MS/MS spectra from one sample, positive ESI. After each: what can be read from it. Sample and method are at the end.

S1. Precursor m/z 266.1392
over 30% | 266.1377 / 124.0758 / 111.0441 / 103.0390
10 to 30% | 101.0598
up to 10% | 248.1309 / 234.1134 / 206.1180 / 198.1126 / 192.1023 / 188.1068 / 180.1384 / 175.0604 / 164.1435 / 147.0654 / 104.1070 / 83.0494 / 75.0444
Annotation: Ion formula probably C14H20NO4+. Eluted at 44 s.
Peak formulas, by exact mass: 75.0444 C3H7O2+; 83.0494 C5H7O+; 101.0598 C5H9O2+; 103.0390 C4H7O3+; 104.1070 C5H14NO+; 111.0441 C6H7O2+; 124.0758 C7H10NO+; 147.0654 C6H11O4+; 164.1435 C11H18N+; 180.1384 C11H18NO+ (loss of C3H2O3); 192.1023 C11H14NO2+ (loss of C3H6O2); 198.1126 C10H16NO3+ (loss of C4H4O); 206.1180 C12H16NO2+ (loss of C2H4O2); 234.1134 C13H16NO3+ (loss of CH4O); 266.1377 precursor

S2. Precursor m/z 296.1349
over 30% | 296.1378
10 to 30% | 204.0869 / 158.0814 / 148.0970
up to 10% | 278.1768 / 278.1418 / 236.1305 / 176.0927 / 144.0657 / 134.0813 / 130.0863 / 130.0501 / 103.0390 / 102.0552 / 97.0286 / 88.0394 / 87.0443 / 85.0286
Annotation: Mass differences fit C6H10O5 to 134.0813. Fragments with one fitting formula: 158.0814 C7H12NO3+, 148.0970 C6H14NO3+, 144.0657 C6H10NO3+, 134.0813 C5H12NO3+, 130.0863 C6H12NO2+, 130.0501 C5H8NO3+, 103.0390 C4H7O3+, 102.0552 C4H8NO2+, 88.0394 C3H6NO2+, 87.0443 C4H7O2+, 85.0286 C4H5O2+. Candidate ion formulas, none certain: C11H22NO8+ 0.26. Eluted at 46 s.

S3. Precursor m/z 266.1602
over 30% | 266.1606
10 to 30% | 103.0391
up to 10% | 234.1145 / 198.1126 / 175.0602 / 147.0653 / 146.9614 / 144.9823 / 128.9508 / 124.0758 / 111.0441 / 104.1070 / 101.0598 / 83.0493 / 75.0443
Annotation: Likely formula C11H24NO6 ([M]+, ion C11H24NO6+). Eluted at 46 s.
Peak formulas, by exact mass: 75.0443 C3H7O2+; 83.0493 C5H7O+; 101.0598 C5H9O2+; 103.0391 C4H7O3+; 104.1070 C5H14NO+; 111.0441 C6H7O2+; 124.0758 C7H10NO+; 147.0653 C6H11O4+; 198.1126 C10H16NO3+ (loss of CH8O3); 266.1606 precursor

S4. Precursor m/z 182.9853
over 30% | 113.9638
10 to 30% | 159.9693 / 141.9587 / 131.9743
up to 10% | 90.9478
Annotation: Likely inorganic or metal-containing ion. Eluted at 49 s.

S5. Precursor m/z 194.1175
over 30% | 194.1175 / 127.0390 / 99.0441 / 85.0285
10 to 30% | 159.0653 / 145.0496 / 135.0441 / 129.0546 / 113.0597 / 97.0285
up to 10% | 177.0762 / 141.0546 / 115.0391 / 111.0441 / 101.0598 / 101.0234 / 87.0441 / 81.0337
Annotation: Mass differences fit C3H9N to 135.0441. Fragments with one fitting formula: 113.0597 C6H9O2+, 111.0441 C6H7O2+, 101.0598 C5H9O2+, 99.0441 C5H7O2+, 97.0285 C5H5O2+, 87.0441 C4H7O2+, 85.0285 C4H5O2+, 81.0337 C5H5O+. Eluted at 58 s.

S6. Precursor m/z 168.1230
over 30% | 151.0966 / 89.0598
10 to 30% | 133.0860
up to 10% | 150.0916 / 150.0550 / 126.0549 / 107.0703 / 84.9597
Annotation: Likely Triethylene glycol, OCCOCCOCCO (C6H14O4, [M+NH4]+). Eluted at 67 s.
Peak formulas, by exact mass: 89.0598 C4H9O2+ (loss of C2H9NO2); 107.0703 C4H11O3+ (loss of C2H7NO); 133.0860 C6H13O3+ (loss of H2O + NH3); 151.0966 C6H15O4+ (loss of NH3)
Structure candidates for C6H14O4 [M+NH4]+, most likely first: Triethylene glycol, OCCOCCOCCO, p=0.81; none of these, p=0.19

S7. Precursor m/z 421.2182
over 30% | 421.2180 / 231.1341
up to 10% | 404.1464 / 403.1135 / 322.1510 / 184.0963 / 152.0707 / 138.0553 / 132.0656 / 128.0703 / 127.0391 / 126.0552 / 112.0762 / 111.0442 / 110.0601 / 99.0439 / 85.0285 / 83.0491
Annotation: Fragments with one fitting formula: 132.0656 C5H10NO3+, 127.0391 C6H7O3+, 126.0552 C6H8NO2+. Candidate ion formulas, none certain: C18H33N2O9+ 0.47. Eluted at 68 s.

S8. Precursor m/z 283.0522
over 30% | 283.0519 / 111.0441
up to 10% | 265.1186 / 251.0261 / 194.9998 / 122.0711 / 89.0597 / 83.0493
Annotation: Candidate ion formulas, none certain: C17H12ClO2+ 0.60. Under C17H12ClO2+: fragment formulas: 251.0261 C16H8ClO+, 111.0441 C6H7O2+, 83.0493 C5H7O+. Eluted at 69 s.

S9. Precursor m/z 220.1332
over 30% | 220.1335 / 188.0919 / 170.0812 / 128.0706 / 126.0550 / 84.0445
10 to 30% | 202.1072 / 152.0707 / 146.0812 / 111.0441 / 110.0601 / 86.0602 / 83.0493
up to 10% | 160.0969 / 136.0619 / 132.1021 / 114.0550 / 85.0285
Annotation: Likely formula C13H17NO2 ([M+H]+, ion C13H18NO2+). Eluted at 71 s.
Peak formulas, by exact mass: 83.0493 C5H7O+; 84.0445 C4H6NO+; 85.0285 C4H5O2+; 86.0602 C4H8NO+; 110.0601 C6H8NO+; 111.0441 C6H7O2+; 114.0550 C5H8NO2+; 126.0550 C6H8NO2+ (loss of C7H10); 128.0706 C6H10NO2+ (loss of C7H8); 132.1021 C6H14NO2+ (loss of C7H4); 152.0707 C8H10NO2+ (loss of C5H8); 220.1335 precursor

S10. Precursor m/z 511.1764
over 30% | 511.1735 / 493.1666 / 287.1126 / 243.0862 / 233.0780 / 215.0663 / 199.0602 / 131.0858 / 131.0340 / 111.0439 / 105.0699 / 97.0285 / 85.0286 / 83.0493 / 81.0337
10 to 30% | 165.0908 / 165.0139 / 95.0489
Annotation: Mass differences fit H2O to 493.1666. Candidate ion formulas, none certain: C19H31N2O14+ 0.78. Under C19H31N2O14+: fragment formulas: 493.1666 C19H29N2O13+, 287.1126 C13H19O7+, 243.0862 C11H15O6+, 215.0663 C8H11N2O5+, 199.0602 C9H11O5+, 165.0908 C10H13O2+, 165.0139 C3H5N2O6+, 131.0858 C10H11+, 131.0340 C5H7O4+, 111.0439 C6H7O2+, 105.0699 C8H9+, 97.0285 C5H5O2+, 95.0489 C6H7O+, 85.0286 C4H5O2+, 83.0493 C5H7O+, 81.0337 C5H5O+. Eluted at 73 s.

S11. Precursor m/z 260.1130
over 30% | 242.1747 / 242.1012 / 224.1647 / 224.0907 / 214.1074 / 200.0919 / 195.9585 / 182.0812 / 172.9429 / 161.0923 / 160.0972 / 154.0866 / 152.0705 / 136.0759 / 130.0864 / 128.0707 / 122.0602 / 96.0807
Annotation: Ion formula probably C11H18NO6+. Eluted at 74 s.
Peak formulas, by exact mass: 96.0807 C6H10N+; 122.0602 C7H8NO+; 128.0707 C6H10NO2+; 130.0864 C6H12NO2+; 136.0759 C8H10NO+; 152.0705 C8H10NO2+; 154.0866 C8H12NO2+; 160.0972 C7H14NO3+; 182.0812 C9H12NO3+ (loss of C2H6O3); 200.0919 C9H14NO4+ (loss of C2H4O2); 214.1074 C10H16NO4+ (loss of CH2O2)

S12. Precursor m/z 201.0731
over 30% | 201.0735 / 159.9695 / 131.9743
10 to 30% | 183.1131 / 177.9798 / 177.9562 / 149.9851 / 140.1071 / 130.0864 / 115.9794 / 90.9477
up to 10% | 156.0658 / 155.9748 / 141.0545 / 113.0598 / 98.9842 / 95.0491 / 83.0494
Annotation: Ion formula probably C7H14NaO5+. This spectrum alone may not be enough to confirm it. Some main peaks are unassigned, so the spectrum may be mixed. Eluted at 76 s.

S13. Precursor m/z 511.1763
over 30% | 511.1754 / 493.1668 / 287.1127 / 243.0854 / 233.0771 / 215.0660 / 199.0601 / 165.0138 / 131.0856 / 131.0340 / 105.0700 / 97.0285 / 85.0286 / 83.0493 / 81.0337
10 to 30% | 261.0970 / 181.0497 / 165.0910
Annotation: Mass differences fit H2O to 493.1668. Fragments with one fitting formula: 131.0856 C10H11+, 131.0340 C5H7O4+, 105.0700 C8H9+, 97.0285 C5H5O2+, 85.0286 C4H5O2+, 83.0493 C5H7O+, 81.0337 C5H5O+. Eluted at 79 s.

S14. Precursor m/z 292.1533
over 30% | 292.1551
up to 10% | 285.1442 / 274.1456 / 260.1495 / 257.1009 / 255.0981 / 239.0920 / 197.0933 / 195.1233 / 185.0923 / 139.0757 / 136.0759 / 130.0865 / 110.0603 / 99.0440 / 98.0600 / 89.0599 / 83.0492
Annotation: Ion formula probably C16H22NO4+. A better scan would help confirm this. Eluted at 79 s.

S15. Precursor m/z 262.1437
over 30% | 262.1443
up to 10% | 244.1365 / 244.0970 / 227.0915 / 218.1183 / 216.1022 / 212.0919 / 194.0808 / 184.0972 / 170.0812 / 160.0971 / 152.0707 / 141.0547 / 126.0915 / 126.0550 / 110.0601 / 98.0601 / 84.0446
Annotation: Ion formula probably C15H20NO3+. Eluted at 81 s.
Peak formulas, by exact mass: 84.0446 C4H6NO+; 98.0601 C5H8NO+; 110.0601 C6H8NO+; 126.0550 C6H8NO2+; 126.0915 C7H12NO+; 141.0547 C7H9O3+; 152.0707 C8H10NO2+; 160.0971 C7H14NO3+; 170.0812 C8H12NO3+ (loss of C7H8); 184.0972 C9H14NO3+ (loss of C6H6); 194.0808 C10H12NO3+ (loss of C5H8); 216.1022 C13H14NO2+ (loss of C2H6O); 218.1183 C13H16NO2+ (loss of C2H4O); 262.1443 precursor

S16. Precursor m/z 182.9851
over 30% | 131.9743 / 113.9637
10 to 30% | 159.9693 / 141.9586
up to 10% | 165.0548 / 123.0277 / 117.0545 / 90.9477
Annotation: Likely inorganic or metal-containing ion. Eluted at 81 s.

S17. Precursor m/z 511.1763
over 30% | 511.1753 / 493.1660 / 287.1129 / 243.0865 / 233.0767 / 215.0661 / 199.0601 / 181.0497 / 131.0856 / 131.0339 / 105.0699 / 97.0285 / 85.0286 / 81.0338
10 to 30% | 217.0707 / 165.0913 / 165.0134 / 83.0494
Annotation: Mass differences fit H2O to 493.1660. Candidate ion formulas, none certain: C19H31N2O14+ 0.73; C21H36O10PS+ 0.10. Under C19H31N2O14+: fragments: 493.1660 C19H29N2O13+, 287.1129 C13H19O7+, 243.0865 C11H15O6+, 233.0767 C8H13N2O6+, 217.0707 C9H13O6+, 215.0661 C8H11N2O5+, 199.0601 C9H11O5+, 181.0497 C9H9O4+, 165.0913 C10H13O2+, 165.0134 C3H5N2O6+, 131.0856 C10H11+, 131.0339 C5H7O4+, 105.0699 C8H9+, 97.0285 C5H5O2+, 85.0286 C4H5O2+, 83.0494 C5H7O+, 81.0338 C5H5O+. Eluted at 85 s.

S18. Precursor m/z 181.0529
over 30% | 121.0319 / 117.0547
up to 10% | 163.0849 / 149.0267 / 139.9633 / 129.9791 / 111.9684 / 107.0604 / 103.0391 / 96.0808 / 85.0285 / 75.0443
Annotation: Likely formula C6H12O4S ([M+H]+, ion C6H13O4S+). Eluted at 85 s.
Peak formulas, by exact mass: 75.0443 C3H7O2+; 103.0391 C4H7O3+ (loss of C2H6OS); 117.0547 C5H9O3+ (loss of CH4OS); 121.0319 C4H9O2S+ (loss of C2H4O2)

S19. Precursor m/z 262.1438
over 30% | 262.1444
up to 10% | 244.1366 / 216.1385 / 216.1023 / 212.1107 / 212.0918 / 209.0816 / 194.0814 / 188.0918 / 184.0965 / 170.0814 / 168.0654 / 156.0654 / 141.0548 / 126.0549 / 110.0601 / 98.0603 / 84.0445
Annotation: Ion formula probably C15H20NO3+. Eluted at 86 s.
Peak formulas, by exact mass: 84.0445 C4H6NO+; 98.0603 C5H8NO+; 110.0601 C6H8NO+; 126.0549 C6H8NO2+; 141.0548 C7H9O3+; 156.0654 C7H10NO3+; 168.0654 C8H10NO3+ (loss of C7H10); 170.0814 C8H12NO3+ (loss of C7H8); 184.0965 C9H14NO3+ (loss of C6H6); 194.0814 C10H12NO3+ (loss of C5H8); 216.1023 C13H14NO2+ (loss of C2H6O); 216.1385 C14H18NO+ (loss of CH2O2); 262.1444 precursor

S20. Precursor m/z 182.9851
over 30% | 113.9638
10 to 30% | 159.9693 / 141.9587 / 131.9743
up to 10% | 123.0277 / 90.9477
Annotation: Likely inorganic or metal-containing ion. Eluted at 88 s.

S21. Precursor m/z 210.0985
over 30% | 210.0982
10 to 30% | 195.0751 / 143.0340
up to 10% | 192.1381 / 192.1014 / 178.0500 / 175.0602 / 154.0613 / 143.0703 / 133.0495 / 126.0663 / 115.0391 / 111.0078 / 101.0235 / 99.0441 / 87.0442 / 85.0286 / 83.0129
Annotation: Likely formula C8H11N5O2 ([M+H]+, ion C8H12N5O2+). Eluted at 88 s.

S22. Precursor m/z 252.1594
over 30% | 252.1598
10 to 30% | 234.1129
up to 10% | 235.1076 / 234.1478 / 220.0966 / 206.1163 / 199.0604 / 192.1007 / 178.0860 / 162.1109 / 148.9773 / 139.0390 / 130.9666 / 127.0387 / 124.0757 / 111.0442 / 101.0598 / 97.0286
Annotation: Ion formula probably C14H22NO3+. A better scan would help confirm this. Eluted at 90 s.

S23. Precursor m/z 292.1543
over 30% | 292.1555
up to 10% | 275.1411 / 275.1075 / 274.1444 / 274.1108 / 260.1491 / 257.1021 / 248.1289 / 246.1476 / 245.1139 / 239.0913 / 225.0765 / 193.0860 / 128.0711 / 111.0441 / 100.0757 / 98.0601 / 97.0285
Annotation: Likely formula C16H21NO4 ([M+H]+, ion C16H22NO4+). Eluted at 91 s.
Peak formulas, by exact mass: 97.0285 C5H5O2+; 98.0601 C5H8NO+; 100.0757 C5H10NO+; 111.0441 C6H7O2+; 128.0711 C6H10NO2+; 193.0860 C11H13O3+ (loss of C5H9NO); 248.1289 C14H18NO3+ (loss of C2H4O); 274.1444 C16H20NO3+ (loss of H2O); 292.1555 precursor

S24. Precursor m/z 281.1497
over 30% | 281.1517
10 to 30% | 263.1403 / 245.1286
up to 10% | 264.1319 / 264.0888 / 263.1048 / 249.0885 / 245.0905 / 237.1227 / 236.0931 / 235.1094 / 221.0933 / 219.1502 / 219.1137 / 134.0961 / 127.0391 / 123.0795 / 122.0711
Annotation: Mass differences fit H2O to 263.1403, 2 H2O to 245.1286. Fragments with one fitting formula: 134.0961 C9H12N+, 127.0391 C6H7O3+, 122.0711 C6H8N3+. Eluted at 92 s.

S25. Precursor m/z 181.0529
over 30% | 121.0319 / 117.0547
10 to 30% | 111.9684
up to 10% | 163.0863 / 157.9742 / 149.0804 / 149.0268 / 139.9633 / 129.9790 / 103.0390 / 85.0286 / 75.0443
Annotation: Likely formula C6H12O4S ([M+H]+, ion C6H13O4S+). Eluted at 92 s.
Peak formulas, by exact mass: 75.0443 C3H7O2+; 103.0390 C4H7O3+ (loss of C2H6OS); 117.0547 C5H9O3+ (loss of CH4OS); 121.0319 C4H9O2S+ (loss of C2H4O2)

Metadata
MS platform: Q Exactive
Study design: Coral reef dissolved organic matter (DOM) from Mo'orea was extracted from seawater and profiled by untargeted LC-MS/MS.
Method: Q Exactive LC-MS/MS, PPL extract
Run type: standard
Dataset: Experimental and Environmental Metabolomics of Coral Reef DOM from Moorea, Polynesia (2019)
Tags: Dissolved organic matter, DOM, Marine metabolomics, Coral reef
